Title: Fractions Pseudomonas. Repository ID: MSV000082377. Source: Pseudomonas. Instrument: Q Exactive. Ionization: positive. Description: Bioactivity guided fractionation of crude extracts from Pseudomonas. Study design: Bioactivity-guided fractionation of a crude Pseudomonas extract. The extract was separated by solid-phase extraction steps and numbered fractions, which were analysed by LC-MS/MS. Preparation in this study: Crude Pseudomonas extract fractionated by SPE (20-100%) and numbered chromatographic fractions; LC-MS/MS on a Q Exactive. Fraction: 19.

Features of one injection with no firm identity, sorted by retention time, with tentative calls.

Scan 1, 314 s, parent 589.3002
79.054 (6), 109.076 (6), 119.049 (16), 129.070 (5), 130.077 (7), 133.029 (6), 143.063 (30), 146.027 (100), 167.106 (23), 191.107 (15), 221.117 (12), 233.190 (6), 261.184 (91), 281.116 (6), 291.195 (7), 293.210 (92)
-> Fragments with one fitting formula: 129.070 C10H9+, 109.076 C6H9N2+, 79.054 C6H7+.

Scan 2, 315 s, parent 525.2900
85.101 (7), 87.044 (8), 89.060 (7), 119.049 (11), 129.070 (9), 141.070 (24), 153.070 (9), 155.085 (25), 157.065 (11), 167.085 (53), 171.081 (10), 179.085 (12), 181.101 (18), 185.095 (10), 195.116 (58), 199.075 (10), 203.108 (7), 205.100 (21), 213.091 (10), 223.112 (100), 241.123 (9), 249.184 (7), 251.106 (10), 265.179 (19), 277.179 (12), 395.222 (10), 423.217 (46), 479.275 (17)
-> Fragments with one fitting formula: 155.085 C12H11+, 141.070 C11H9+, 129.070 C10H9+, 89.060 C4H9O2+, 87.044 C4H7O2+, 85.101 C6H13+.

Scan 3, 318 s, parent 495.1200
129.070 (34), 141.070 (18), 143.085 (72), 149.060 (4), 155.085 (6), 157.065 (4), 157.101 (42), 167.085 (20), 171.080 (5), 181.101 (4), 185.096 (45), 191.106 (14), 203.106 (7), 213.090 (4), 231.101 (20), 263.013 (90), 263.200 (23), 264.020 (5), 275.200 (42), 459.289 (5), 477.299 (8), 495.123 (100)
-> Fragments with one fitting formula: 157.101 C12H13+, 155.085 C12H11+, 143.085 C11H11+, 141.070 C11H9+, 129.070 C10H9+.

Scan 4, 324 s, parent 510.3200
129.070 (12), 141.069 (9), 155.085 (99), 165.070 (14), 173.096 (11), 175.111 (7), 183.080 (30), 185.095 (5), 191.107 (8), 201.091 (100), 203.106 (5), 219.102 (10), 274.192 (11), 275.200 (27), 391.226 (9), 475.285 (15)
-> Best ion formula, uncertain: C31H44NO5+. This ion alone may not settle the call. Confidence 0.51.
Peak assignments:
- 129.070 = C10H9+
- 141.069 = C11H9+
- 155.085 = C12H11+
- 165.070 = C13H9+
- 173.096 = C12H13O+
- 175.111 = C12H15O+
- 183.080 = C13H11O+
- 185.095 = C13H13O+
- 191.107 = C12H15O2+
- 201.091 = C13H13O2+
- 203.106 = C13H15O2+
- 219.102 = C13H15O3+
- 274.192 = C18H26O2+•
- 275.200 = C18H27O2+
- 391.226 = C26H31O3+
- 475.285 = C31H39O4+ loss of H2O + NH3

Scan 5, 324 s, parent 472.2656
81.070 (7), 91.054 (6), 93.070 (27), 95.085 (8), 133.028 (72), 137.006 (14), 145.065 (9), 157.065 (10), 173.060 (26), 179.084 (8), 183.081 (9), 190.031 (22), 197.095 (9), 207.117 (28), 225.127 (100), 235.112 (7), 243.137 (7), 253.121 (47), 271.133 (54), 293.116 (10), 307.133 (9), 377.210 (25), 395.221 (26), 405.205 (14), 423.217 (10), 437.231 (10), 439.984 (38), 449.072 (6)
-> Fragments with one fitting formula: 95.085 C7H11+, 93.070 C7H9+, 91.054 C7H7+, 81.070 C6H9+.

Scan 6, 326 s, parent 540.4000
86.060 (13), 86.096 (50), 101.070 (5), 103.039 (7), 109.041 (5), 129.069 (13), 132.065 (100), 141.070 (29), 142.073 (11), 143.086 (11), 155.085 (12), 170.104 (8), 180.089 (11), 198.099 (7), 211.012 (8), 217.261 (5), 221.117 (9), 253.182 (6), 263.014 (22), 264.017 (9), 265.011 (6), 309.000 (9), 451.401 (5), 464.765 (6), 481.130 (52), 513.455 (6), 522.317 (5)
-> Fragments with one fitting formula: 155.085 C12H11+, 143.086 C11H11+, 141.070 C11H9+, 132.065 C5H10NO3+, 129.069 C10H9+, 103.039 C4H7O3+, 86.096 C5H12N+, 86.060 C4H8NO+. Commonly read as 86.096 (leucine or isoleucine immonium), though other structures fit.

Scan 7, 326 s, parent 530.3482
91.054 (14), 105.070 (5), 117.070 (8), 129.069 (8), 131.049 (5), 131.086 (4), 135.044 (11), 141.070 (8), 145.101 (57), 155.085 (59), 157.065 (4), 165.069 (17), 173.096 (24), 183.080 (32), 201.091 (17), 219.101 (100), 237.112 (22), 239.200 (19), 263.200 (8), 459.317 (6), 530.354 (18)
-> Best ion formula, uncertain: C31H48NO6+. This ion alone may not settle the call. Confidence 0.70.
Peak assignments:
- 91.054 = C7H7+
- 105.070 = C8H9+
- 117.070 = C9H9+
- 129.069 = C10H9+
- 131.049 = C9H7O+
- 131.086 = C10H11+
- 135.044 = C8H7O2+
- 141.070 = C11H9+
- 145.101 = C11H13+
- 155.085 = C12H11+
- 157.065 = C11H9O+
- 165.069 = C13H9+
- 173.096 = C12H13O+
- 183.080 = C13H11O+
- 201.091 = C13H13O2+
- 219.101 = C13H15O3+
- 237.112 = C13H17O4+
- 239.200 = C15H27O2+
- 263.200 = C17H27O2+

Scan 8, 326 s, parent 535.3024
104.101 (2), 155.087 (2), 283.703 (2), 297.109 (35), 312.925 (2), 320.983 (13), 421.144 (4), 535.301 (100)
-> C31H44NaO6+; most likely C31H44O6 as [M+Na]+. No structure assigned. This scan alone may not settle the call. Confidence 0.84.
Peak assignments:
- 297.109 = C16H18NaO4+
- 535.301 = C31H44NaO6+ precursor

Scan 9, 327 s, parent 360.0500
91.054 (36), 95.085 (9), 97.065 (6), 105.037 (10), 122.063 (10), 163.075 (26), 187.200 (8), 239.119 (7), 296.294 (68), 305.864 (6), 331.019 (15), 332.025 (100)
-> Fragments with one fitting formula: 97.065 C6H9O+, 95.085 C7H11+, 91.054 C7H7+. Commonly read as 91.054 (benzyl or tropylium), though other structures fit.

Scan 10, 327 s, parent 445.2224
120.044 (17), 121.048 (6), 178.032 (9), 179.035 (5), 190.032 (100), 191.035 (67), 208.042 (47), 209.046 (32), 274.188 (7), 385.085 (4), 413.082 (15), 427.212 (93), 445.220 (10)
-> Neutral losses: H2O to 427.212.

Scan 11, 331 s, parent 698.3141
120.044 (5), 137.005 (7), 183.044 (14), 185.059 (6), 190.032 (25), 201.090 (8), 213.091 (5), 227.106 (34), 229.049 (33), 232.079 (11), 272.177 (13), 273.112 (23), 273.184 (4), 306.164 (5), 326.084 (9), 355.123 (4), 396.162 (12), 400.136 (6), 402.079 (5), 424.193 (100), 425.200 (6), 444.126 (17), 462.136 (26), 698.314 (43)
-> Formula candidates: C35H49NNaO12+ 0.13.

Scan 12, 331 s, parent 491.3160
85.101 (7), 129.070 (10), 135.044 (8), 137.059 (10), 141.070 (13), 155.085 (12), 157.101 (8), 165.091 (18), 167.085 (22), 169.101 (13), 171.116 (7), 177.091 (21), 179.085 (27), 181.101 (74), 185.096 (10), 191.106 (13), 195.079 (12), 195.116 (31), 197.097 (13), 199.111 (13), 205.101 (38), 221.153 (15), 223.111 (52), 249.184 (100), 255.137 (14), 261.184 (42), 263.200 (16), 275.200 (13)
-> Formula candidates: C32H43O4+ 0.79. Assuming C32H43O4+: main product ions: 275.200 C18H27O2+, 263.200 C17H27O2+, 261.184 C17H25O2+, 255.137 C17H19O2+, 249.184 C16H25O2+, 223.111 C16H15O+, 221.153 C14H21O2+, 205.101 C16H13+, 199.111 C14H15O+, 197.097 C14H13O+, 195.116 C15H15+, 195.079 C14H11O+, 191.106 C12H15O2+, 185.096 C13H13O+, 181.101 C14H13+, 179.085 C14H11+, 177.091 C11H13O2+, 171.116 C13H15+, 169.101 C13H13+, 167.085 C13H11+, 165.091 C10H13O2+, 157.101 C12H13+, 155.085 C12H11+, 141.070 C11H9+, 137.059 C8H9O2+, 135.044 C8H7O2+, 129.070 C10H9+, 85.101 C6H13+.

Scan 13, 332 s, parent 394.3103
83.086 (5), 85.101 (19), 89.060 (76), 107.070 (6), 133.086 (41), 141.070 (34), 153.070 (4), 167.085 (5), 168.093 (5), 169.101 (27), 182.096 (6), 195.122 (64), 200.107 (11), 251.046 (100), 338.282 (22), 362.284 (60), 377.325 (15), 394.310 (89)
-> Neutral losses: CH4O to 362.284. Fragments with one fitting formula: 169.101 C13H13+, 141.070 C11H9+, 107.070 C4H11O3+, 89.060 C4H9O2+, 85.101 C6H13+, 83.086 C6H11+. Commonly read as 89.060 (polyethylene glycol unit), though other structures fit.

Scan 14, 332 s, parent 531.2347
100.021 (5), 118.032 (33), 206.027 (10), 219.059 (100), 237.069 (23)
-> Formula candidates: C28H39N2O4S2+ 0.17.

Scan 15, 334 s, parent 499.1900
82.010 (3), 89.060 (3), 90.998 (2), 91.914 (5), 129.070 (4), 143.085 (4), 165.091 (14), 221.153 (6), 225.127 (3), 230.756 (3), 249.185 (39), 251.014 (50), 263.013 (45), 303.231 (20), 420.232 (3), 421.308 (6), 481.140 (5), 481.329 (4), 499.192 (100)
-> Fragments with one fitting formula: 143.085 C11H11+, 129.070 C10H9+, 89.060 C4H9O2+.
